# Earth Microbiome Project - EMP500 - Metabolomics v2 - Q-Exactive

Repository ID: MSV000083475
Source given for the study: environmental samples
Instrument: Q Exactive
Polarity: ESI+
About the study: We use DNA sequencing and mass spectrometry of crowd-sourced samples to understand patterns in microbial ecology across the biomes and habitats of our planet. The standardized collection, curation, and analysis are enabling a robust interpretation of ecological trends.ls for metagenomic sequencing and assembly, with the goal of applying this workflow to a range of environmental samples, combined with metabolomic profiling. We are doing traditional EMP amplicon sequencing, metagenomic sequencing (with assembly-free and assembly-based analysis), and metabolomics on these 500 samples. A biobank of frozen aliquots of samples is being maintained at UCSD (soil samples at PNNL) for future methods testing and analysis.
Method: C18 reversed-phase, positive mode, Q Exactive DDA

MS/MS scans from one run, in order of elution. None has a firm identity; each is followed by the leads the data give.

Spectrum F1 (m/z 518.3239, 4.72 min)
60.0811(5) <C3H10N+>,
86.0964(11) <C5H12N+>,
104.1069(100) <C5H14NO+>,
124.9996(5) <C2H6O4P+>,
184.0730(14) <C5H15NO4P+>,
518.3269(10) <C26H49NO7P+ (precursor)>
-> C26H49NO7P+; most likely C26H48NO7P as [M+H]+. No structure assigned. Class: Glycerophospholipids.

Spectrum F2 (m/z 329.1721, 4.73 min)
67.0545(16) <C5H7+>,
81.0700(19) <C6H9+>,
91.0541(15) <C7H7+>,
93.0699(16) <C7H9+>,
95.0855(16) <C7H11+>,
117.0700(25) <C9H9+>,
129.0699(15) <C10H9+>,
131.0854(52) <C10H11+>,
143.0853(19) <C11H11+>,
145.1009(34) <C11H13+>,
159.1168(16) <C12H15+>,
201.1642(19) <C15H21+>,
311.1618(69) <C18H24NaO3+ (H2O lost)>,
329.1726(100) <C18H26NaO4+ (precursor)>
-> Best ion formula, uncertain: C18H26NaO4+.

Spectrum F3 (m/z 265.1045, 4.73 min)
67.0545(51) <C5H7+>,
69.0702(24) <C5H9+>,
74.0716(34),
79.0542(52) <C6H7+>,
81.0700(56) <C6H9+>,
91.0542(53) <C7H7+>,
93.0698(43) <C7H9+>,
95.0855(39) <C7H11+>,
105.0694(30) <C8H9+>,
107.0854(27) <C8H11+>,
117.0695(28) <C9H9+>,
131.0854(27) <C10H11+>,
195.1165(21),
265.1043(100) <C12H18NaO5+ (precursor)>
-> Best ion formula, uncertain: C12H18NaO5+.

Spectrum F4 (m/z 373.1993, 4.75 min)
67.0544(20) <C5H7+>,
79.0544(24) <C6H7+>,
81.0698(28) <C6H9+>,
91.0543(15) <C7H7+>,
93.0695(23) <C7H9+>,
95.0858(19) <C7H11+>,
105.0696(13) <C8H9+>,
107.0492(19) <C7H7O+>,
107.0856(16) <C8H11+>,
131.0852(12) <C10H11+>,
167.1428(14) <C11H19O+>,
273.2329(13),
355.1923(36),
373.1984(100) <C22H29O5+ (precursor)>
-> Best ion formula, uncertain: C22H29O5+. Another ion of the same compound would help confirm this.

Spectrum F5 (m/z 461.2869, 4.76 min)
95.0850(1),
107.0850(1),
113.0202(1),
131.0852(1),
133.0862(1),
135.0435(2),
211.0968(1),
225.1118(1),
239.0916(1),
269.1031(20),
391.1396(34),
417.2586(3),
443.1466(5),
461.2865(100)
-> Ion formula C25H42NaO6+; adduct and structure open. Another ion of the same compound would help confirm this.

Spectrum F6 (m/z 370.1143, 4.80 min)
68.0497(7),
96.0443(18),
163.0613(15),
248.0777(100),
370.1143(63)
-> Low-mass fragments fit 96.0443 C5H6NO+, 68.0497 C4H6N+.

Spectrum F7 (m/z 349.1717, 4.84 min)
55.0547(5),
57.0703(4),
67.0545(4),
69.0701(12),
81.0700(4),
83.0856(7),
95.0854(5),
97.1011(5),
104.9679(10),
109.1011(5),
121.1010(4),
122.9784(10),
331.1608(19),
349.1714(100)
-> Neutral losses: H2O to 331.1608. Low-mass fragments fit 121.1010 C9H13+, 109.1011 C8H13+, 97.1011 C7H13+, 95.0854 C7H11+, 83.0856 C6H11+, 81.0700 C6H9+, 69.0701 C5H9+, 67.0545 C5H7+.

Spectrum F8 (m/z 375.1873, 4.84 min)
55.0547(7) <C4H7+>,
67.0545(8) <C5H7+>,
69.0701(10) <C5H9+>,
79.0544(3) <C6H7+>,
81.0700(14) <C6H9+>,
83.0856(5) <C6H11+>,
93.0698(4) <C7H9+>,
95.0854(12) <C7H11+>,
97.0648(2) <C6H9O+>,
104.9679(15),
109.1012(5) <C8H13+>,
122.9784(10),
357.1766(22) <C15H25N4O6+ (H2O lost)>,
375.1871(100) <C15H27N4O7+ (precursor)>
-> Best ion formula, uncertain: C15H27N4O7+. This spectrum alone may not be enough to confirm it.
